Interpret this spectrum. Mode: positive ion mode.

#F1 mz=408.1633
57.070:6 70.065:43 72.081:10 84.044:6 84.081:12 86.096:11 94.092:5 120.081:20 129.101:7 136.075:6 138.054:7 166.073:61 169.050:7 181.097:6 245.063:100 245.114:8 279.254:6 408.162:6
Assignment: Fragments with one fitting formula: 120.081 C8H10N+, 84.081 C5H10N+, 70.065 C4H8N+. Retention time: 0.8 min.

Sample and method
Organism: Mus musculus
Mass spectrometer: Q Exactive
Method: C18 UHPLC, Q Exactive, positive mode
Strain: C57BL/6N
Material: feces
Project: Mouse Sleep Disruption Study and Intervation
Keywords: Sleep Disruption
MassIVE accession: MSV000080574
